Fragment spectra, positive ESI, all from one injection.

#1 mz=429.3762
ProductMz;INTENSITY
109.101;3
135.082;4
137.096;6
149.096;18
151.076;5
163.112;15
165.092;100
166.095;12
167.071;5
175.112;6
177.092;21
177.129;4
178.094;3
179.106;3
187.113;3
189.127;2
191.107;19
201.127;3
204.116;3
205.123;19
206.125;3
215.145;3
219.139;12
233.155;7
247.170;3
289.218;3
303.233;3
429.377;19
Composition C29H49O2+; not identified further. Likely class: Prenol lipids. This scan alone may not settle the call. (p = 0.92). Observed at 10.7 min.
Possible structures for C29H48O2 [M+H]+ (probability): C=C(C)CCCC(C)CCCC(C)CCCC1(C)CCc2c(C)c(O)c(C)c(C)c2O1: 30% | C=C(C)C(CCC(C)CCCC(C)C)CCC1(C)CCc2c(C)c(O)c(C)c(C)c2O1: 3% | something else: 67%

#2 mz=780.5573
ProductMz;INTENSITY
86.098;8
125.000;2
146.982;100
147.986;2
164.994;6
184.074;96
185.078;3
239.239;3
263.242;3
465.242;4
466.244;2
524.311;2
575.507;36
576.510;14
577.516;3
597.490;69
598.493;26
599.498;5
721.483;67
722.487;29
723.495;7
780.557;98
Assigned ions: 721.483 C41H70O8P+, 575.507 C37H67O4+. Best ion formula, uncertain: C44H79NO8P+. Likely class: Glycerophospholipids. (p = 0.58). Observed at 10.8 min.

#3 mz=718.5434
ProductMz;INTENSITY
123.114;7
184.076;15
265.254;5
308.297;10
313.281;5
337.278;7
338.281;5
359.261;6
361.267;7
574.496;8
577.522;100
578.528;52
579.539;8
Composition C39H77NO8P+; not identified further. Likely class: Glycerophospholipids. This scan alone may not settle the call. (p = 0.96). Observed at 11.0 min.

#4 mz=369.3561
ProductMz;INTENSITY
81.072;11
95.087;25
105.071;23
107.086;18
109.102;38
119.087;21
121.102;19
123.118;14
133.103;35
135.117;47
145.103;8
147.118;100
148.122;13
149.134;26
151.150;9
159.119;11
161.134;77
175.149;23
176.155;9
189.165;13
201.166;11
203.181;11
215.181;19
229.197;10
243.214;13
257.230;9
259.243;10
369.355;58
Composition C27H45+; not identified further. Likely class: Steroids and steroid derivatives. This scan alone may not settle the call. (p = 0.94). Observed at 11.0 min.
Possible structures (probability): Cholestan-3-One, CC(C)CCCC(C)C1CCC2C3CCC4CC(=O)CCC4(C)C3CCC12C as [M+H-H2O]+: 14% | 5-beta-cholestan-3-beta,6-beta-diol, CC(C)CCCC(C)C1CCC2C3CC(O)C4CC(O)CCC4(C)C3CCC12C as [M+H-2H2O]+: 6% | 5beta-cholestane-3alpha,7alpha-diol, CC(C)CCCC(C)C1CCC2C3C(O)CC4CC(O)CCC4(C)C3CCC12C as [M+H-2H2O]+: 5% | 5alpha-Hydroxycholesterol, CC(C)CCCC(C)C1CCC2C3CCC4(O)CC(O)CCC4(C)C3CCC12C as [M+H-2H2O]+: 5% | CC(C)CCCC(C)C1CCC2C3CCC4CC(O)CC(O)C4(C)C3CCC12C as [M+H-2H2O]+: 4% | something else: 66%

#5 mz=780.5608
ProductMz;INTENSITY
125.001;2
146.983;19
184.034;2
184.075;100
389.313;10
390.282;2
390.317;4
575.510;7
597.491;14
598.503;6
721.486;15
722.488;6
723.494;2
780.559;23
Best ion formula, uncertain: C42H80NNaO8P+. Likely class: Glycerophospholipids. (p = 0.62). Observed at 11.0 min.

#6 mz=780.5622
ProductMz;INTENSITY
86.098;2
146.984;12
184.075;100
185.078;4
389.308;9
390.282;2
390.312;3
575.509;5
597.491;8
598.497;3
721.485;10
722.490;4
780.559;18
Main product ions: 721.485 C39H71NaO8P+, 575.509 C37H67O4+, 146.984 C4H4O4P+. Best ion formula, uncertain: C42H80NNaO8P+. Likely class: Glycerophospholipids. (p = 0.62). Observed at 11.1 min.

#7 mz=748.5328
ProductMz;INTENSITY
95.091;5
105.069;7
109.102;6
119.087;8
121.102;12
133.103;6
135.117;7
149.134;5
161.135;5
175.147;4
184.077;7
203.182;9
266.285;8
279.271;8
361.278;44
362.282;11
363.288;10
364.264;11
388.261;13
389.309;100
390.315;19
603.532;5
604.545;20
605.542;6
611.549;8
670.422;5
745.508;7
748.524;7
Best ion formula, uncertain: C43H75NO7P+. (p = 0.57). Observed at 11.1 min.

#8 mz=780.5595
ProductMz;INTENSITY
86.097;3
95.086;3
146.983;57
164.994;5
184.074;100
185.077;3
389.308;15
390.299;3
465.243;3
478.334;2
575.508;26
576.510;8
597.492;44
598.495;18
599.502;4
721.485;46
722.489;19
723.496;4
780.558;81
Fragments: 721.485 C41H70O8P+, 146.983 C4H4O4P+. A weak lead: PC 36:5, C44H78NO8P, [M+H]+. (p = 0.58). Observed at 11.3 min.

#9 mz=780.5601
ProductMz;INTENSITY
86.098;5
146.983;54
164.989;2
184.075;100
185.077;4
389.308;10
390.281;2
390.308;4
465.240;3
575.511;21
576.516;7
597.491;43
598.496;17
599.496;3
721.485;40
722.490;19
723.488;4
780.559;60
Fragments: 721.485 C41H70O8P+, 146.983 C4H4O4P+, 86.098 C5H12N+. A weak lead: PC 36:5, C44H78NO8P, [M+H]+. (p = 0.58). Observed at 11.3 min.

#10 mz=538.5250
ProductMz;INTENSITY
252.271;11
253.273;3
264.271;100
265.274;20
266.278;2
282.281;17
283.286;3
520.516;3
Assigned ions: 282.281 C18H36NO+, 264.271 C18H34N+. Probably Cer 34:1;O2, C34H67NO3, as [M+H]+. (p = 0.79). Observed at 11.4 min.

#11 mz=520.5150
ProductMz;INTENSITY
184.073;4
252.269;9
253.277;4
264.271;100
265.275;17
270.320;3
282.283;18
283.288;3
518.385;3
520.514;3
Assigned ions: 264.271 C18H34N+, 252.269 C17H34N+. Probably Cer 34:1;O2, C34H67NO3, as [M+H-H2O]+. (p = 0.72). Observed at 11.4 min.

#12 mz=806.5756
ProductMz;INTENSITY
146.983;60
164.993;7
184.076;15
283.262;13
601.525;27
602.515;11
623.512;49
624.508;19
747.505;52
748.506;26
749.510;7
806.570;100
Fragment formulas: 283.262 C18H35O2+, 184.076 C12H10NO+, 164.993 C2H7NaO5P+. Best ion formula, uncertain: C44H82NNaO8P+. Likely class: Glycerophospholipids. (p = 0.74). Observed at 11.4 min.

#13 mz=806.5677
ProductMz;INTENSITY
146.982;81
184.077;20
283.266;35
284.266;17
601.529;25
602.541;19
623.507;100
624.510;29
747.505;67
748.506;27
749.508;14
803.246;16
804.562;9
Fragment formulas: 283.266 C18H35O2+, 184.077 C12H10NO+, 146.982 C2H5NaO4P+. Best ion formula, uncertain: C44H82NNaO8P+. Likely class: Glycerophospholipids. (p = 0.74). Observed at 11.5 min.

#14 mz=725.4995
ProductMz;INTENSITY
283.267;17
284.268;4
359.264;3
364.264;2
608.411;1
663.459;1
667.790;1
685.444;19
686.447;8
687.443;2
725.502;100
Best ion formula, uncertain: C39H73NaO8P+. What was isolated is the M+2 isotope of that ion. Observed at 11.7 min.

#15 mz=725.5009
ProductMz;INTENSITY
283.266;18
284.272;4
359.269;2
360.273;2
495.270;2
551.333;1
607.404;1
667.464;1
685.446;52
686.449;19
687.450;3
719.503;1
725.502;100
Best ion formula, uncertain: C39H73NaO8P+. What was isolated is the M+2 isotope of that ion. Observed at 11.7 min.

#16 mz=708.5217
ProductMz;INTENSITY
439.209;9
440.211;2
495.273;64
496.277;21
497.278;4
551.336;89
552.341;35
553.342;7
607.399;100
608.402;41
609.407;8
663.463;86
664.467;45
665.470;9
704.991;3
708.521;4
Ranked ion formulas (unconfirmed): C37H75NO9P+ (score 0.16, explains 96%); C44H70NO6+ (score 0.08, explains 97%). Losses from the precursor: C2H7N to 663.463. Observed at 11.8 min.

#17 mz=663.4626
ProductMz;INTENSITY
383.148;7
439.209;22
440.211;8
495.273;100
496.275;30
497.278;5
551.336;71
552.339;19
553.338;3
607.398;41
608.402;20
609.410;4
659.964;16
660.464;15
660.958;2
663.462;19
Best ion formula, uncertain: C42H64O4P+. This scan alone may not settle the call. Much of the strong signal is not assigned to this ion. Observed at 11.8 min.

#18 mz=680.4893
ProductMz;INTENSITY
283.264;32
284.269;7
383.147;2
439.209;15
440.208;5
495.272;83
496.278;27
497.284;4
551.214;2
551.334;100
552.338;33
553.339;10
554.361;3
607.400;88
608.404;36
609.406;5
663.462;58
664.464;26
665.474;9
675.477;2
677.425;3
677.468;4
Best ion formula, uncertain: C42H67NO4P+. This scan alone may not settle the call. Much of the strong signal is not assigned to this ion. Observed at 11.8 min.

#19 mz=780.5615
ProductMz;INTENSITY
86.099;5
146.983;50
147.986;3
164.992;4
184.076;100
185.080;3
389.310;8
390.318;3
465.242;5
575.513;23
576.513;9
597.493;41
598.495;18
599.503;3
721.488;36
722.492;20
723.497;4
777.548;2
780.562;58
Assigned ions: 597.493 C39H65O4+, 465.242 C25H38O6P+, 184.076 C12H10NO+, 146.983 C4H4O4P+. A weak lead: PC 36:5, C44H78NO8P, [M+H]+. (p = 0.58). Observed at 11.9 min.

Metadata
Source given for the study: food metagenome
Mass spectrometer: maXis
Method: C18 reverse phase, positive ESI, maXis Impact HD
Extract: ethanol-water
Material: food
Project: GFOP - Food - Plate1-26;28
